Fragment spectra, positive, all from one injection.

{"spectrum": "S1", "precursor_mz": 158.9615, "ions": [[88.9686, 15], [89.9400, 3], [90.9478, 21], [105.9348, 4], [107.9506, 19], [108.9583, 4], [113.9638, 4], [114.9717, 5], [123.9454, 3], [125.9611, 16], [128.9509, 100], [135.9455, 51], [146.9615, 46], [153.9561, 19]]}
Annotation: Likely inorganic or metal-containing ion. RT 0.5 min.

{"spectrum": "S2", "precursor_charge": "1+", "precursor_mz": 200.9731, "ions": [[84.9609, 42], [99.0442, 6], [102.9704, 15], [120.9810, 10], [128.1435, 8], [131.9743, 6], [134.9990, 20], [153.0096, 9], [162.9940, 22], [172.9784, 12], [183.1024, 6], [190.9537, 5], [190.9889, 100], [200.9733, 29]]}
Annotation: Reads as calcium adduct ion (CaC8H3NO3+). RT 0.6 min.

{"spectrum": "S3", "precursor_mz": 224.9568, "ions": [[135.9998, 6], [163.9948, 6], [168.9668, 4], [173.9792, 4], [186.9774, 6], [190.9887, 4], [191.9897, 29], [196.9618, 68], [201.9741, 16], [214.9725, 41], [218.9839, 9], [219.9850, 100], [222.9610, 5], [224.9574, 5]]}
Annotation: Likely inorganic or metal-containing ion. RT 0.6 min.

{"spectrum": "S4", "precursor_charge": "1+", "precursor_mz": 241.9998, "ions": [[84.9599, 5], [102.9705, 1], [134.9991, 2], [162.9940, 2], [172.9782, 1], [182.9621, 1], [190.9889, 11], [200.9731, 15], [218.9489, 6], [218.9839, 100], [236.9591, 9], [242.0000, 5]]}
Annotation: Likely inorganic or metal-containing ion. RT 0.6 min.

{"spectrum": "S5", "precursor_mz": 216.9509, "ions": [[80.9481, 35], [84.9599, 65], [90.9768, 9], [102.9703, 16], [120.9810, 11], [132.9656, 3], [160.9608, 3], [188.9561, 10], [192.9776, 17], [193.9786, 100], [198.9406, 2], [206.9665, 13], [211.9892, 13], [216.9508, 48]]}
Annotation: Likely inorganic or metal-containing ion. RT 0.6 min.

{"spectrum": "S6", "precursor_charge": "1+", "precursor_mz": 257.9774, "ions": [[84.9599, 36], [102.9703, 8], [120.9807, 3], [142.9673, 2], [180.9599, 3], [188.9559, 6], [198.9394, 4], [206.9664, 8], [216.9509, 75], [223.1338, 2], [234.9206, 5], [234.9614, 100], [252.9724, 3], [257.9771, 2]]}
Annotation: Likely inorganic or metal-containing ion. RT 0.6 min.

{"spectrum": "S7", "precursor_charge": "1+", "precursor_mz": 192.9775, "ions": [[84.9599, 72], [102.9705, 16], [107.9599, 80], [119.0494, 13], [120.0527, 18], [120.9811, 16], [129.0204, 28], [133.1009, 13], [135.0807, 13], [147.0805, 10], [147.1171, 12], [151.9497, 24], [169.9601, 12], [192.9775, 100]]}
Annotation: Reads as calcium adduct ion (CaC3H4N3O3Na+). A better scan would help confirm this. RT 0.6 min.

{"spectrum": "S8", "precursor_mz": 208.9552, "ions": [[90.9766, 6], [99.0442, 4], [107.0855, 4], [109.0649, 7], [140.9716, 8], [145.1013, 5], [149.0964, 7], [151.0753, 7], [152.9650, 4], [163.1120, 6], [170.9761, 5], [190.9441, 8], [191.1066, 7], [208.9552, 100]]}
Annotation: Likely inorganic or metal-containing ion. A better scan would help confirm this. RT 0.6 min.

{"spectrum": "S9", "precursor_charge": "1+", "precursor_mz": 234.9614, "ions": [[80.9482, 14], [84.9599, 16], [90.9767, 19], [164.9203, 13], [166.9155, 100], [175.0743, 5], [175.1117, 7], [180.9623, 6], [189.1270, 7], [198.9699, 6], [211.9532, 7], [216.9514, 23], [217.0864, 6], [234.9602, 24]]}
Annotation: Likely inorganic or metal-containing ion. RT 0.6 min.

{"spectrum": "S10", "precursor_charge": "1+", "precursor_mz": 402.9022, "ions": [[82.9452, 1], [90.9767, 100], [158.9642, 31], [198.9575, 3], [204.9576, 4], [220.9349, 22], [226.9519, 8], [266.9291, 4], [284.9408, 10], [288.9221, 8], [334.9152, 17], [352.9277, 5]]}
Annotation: Likely inorganic or metal-containing ion. RT 0.6 min.

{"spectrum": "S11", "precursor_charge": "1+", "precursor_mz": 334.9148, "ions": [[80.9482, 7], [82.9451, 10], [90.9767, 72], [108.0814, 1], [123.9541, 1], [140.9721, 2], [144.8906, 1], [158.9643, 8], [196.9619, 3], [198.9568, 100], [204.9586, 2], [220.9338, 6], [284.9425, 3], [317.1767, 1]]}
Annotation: Likely inorganic or metal-containing ion. RT 0.6 min.

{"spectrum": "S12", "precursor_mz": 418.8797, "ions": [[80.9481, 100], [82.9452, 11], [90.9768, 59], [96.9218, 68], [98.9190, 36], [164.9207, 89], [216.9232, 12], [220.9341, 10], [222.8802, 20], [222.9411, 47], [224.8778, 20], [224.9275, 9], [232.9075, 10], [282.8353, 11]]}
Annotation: Likely inorganic or metal-containing ion. RT 0.6 min.

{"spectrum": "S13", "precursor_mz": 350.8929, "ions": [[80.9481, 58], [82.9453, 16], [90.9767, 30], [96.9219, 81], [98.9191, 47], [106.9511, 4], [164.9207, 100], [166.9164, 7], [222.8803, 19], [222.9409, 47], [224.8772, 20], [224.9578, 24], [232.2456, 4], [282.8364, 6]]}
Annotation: Likely inorganic or metal-containing ion. RT 0.6 min.

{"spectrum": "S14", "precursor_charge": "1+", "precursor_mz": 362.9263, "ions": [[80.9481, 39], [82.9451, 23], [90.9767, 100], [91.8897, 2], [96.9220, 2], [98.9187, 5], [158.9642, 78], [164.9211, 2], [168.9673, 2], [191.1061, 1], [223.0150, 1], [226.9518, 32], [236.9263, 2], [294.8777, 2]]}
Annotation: Likely inorganic or metal-containing ion. RT 0.6 min.

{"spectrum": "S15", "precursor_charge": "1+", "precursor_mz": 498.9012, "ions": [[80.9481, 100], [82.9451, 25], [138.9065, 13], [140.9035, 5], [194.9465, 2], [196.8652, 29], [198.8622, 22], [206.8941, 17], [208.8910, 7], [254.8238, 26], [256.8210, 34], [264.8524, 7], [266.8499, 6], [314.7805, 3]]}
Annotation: Likely inorganic or metal-containing ion. RT 0.6 min.

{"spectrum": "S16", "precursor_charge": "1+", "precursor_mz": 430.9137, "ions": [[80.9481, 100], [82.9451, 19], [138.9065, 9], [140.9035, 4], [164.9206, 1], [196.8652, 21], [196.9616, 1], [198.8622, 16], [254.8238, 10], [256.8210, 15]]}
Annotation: Likely inorganic or metal-containing ion. RT 0.6 min.

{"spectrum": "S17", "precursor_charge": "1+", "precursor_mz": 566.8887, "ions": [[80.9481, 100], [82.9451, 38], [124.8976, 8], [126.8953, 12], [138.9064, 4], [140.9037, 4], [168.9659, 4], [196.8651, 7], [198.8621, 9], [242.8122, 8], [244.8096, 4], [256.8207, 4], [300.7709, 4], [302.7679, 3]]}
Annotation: Likely inorganic or metal-containing ion. RT 0.6 min.

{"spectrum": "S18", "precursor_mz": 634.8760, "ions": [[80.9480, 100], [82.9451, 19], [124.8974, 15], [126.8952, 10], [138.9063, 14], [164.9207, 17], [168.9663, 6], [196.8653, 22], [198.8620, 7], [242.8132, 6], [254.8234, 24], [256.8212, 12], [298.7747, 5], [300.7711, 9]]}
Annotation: Likely inorganic or metal-containing ion. RT 0.6 min.

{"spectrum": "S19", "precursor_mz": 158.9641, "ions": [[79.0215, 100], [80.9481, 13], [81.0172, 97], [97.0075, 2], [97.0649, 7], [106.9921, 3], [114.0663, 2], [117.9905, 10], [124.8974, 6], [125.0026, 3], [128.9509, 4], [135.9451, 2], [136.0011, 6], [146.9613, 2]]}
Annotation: Likely inorganic or metal-containing ion. A better scan would help confirm this. RT 0.6 min.

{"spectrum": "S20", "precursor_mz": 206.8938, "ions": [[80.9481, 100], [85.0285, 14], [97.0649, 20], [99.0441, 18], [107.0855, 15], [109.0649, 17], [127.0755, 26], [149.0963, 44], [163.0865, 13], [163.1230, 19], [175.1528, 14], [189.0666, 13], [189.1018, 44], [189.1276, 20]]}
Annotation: Reads as salt cluster ion (CHO2Cl2Na4+). A better scan would help confirm this. RT 0.6 min.

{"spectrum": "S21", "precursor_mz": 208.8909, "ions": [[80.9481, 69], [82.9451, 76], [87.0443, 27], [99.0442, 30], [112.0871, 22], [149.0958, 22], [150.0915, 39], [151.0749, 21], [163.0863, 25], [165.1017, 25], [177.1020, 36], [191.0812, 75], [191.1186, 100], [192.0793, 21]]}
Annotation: Likely inorganic or metal-containing ion. A better scan would help confirm this. RT 0.7 min.

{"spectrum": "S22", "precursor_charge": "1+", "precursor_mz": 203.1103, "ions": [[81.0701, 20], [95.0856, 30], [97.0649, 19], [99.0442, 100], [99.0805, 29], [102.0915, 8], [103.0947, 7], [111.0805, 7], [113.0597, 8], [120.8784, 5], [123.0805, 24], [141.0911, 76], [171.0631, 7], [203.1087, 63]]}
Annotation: Tentative formulas, best first: C10H19O2S+ (score 0.50, explains 81%). If C10H19O2S+: fragment formulas: 141.0911 C8H13O2+, 113.0597 C6H9O2+, 111.0805 C7H11O+, 99.0805 C6H11O+, 99.0442 C5H7O2+, 97.0649 C6H9O+, 95.0856 C7H11+, 81.0701 C6H9+. RT 0.7 min.

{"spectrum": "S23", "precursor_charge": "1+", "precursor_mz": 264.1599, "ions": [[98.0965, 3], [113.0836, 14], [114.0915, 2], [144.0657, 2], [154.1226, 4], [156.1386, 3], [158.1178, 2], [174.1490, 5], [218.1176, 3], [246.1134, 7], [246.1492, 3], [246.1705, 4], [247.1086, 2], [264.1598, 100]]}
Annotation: Ion formula probably C15H22NO3+. A better scan would help confirm this. RT 0.7 min.
Assigned peaks: 98.0965: C6H12N+; 114.0915: C6H12NO+; 144.0657: C6H10NO3+; 154.1226: C9H16NO+; 156.1386: C9H18NO+; 158.1178: C8H16NO2+; 218.1176: C13H16NO2+ (loss of C2H6O); 246.1492: C15H20NO2+ (loss of H2O); 264.1598: C15H22NO3+ (precursor)

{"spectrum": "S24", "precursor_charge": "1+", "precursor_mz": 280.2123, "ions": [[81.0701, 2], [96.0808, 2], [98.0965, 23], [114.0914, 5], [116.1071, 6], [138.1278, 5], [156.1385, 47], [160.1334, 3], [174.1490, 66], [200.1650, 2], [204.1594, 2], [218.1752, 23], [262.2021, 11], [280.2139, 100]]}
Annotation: Neutral losses: H2O to 262.2021. Tentative formulas, best first: C13H30NO5+ (score 0.89, explains 78%). If C13H30NO5+: fragments: 262.2021 C13H28NO4+, 218.1752 C11H24NO3+, 174.1490 C9H20NO2+, 160.1334 C8H18NO2+, 138.1278 C9H16N+, 116.1071 C6H14NO+, 114.0914 C6H12NO+, 98.0965 C6H12N+. RT 0.7 min.

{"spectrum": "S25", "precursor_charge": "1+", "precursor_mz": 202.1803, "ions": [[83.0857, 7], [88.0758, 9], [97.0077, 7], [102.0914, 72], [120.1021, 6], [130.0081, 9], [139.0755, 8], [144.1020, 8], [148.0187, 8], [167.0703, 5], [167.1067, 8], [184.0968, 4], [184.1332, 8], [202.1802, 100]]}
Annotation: Likely formula C11H23NO2 ([M+H]+, ion C11H24NO2+). RT 0.7 min.
Assigned peaks: 83.0857: C6H11+; 88.0758: C4H10NO+; 102.0914: C5H12NO+; 120.1021: C5H14NO2+ (loss of C6H10); 144.1020: C7H14NO2+ (loss of C4H10); 202.1802: C11H24NO2+ (precursor)

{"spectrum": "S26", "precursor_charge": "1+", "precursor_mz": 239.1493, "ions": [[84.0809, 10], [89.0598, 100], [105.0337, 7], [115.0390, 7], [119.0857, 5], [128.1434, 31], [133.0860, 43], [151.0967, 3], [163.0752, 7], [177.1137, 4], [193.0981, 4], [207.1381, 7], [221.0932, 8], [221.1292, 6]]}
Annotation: By mass alone: 133.0860 C6H13O3+, 128.1434 C8H18N+, 89.0598 C4H9O2+, 84.0809 C5H10N+. Often a marker: 133.0860 (polyethylene glycol unit), 89.0598 (polyethylene glycol unit); isomers are possible. RT 0.7 min.

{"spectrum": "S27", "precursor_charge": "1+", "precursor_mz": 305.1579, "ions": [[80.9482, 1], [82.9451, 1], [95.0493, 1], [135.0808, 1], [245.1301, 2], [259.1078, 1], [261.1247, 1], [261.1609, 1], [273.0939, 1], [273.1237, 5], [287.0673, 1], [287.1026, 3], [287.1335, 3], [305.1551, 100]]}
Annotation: By mass alone: 135.0808 C9H11O+, 95.0493 C6H7O+. RT 0.7 min.

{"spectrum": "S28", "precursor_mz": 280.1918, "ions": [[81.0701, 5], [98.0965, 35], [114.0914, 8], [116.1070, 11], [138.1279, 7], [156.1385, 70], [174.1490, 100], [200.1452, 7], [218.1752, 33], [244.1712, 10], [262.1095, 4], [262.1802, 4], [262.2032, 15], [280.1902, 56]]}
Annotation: Ion formula probably C16H26NO3+. A better scan would help confirm this. RT 0.7 min.
Assigned peaks: 81.0701: C6H9+; 98.0965: C6H12N+; 114.0914: C6H12NO+; 116.1070: C6H14NO+; 138.1279: C9H16N+; 156.1385: C9H18NO+; 174.1490: C9H20NO2+; 280.1902: C16H26NO3+ (precursor)

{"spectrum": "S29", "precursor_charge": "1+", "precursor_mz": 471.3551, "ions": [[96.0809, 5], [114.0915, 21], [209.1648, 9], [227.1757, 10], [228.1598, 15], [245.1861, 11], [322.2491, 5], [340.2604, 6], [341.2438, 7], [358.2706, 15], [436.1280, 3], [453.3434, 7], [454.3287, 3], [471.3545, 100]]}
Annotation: Tentatively NCCCCCC(=O)NCCCCCC(=O)NCCCCCC(=O)NCCCCCC(=O)O or a related isomer (C24H46N4O5, [M+H]+). RT 0.7 min.
Assigned peaks: 96.0809: C6H10N+; 114.0915: C6H12NO+; 209.1648: C12H21N2O+; 227.1757: C12H23N2O2+; 228.1598: C12H22NO3+; 245.1861: C12H25N2O3+; 322.2491: C18H32N3O2+; 340.2604: C18H34N3O3+; 341.2438: C18H33N2O4+; 358.2706: C18H36N3O4+; 453.3434: C24H45N4O4+ (loss of H2O); 454.3287: C24H44N3O5+ (loss of NH3); 471.3545: C24H47N4O5+ (precursor)
Candidates for C24H46N4O5 [M+H]+, with the chance of each: NCCCCCC(=O)NCCCCCC(=O)NCCCCCC(=O)NCCCCCC(=O)O: 45%; other: 55%

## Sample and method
Source given for the study: environmental samples
Acquired on: Q Exactive
Study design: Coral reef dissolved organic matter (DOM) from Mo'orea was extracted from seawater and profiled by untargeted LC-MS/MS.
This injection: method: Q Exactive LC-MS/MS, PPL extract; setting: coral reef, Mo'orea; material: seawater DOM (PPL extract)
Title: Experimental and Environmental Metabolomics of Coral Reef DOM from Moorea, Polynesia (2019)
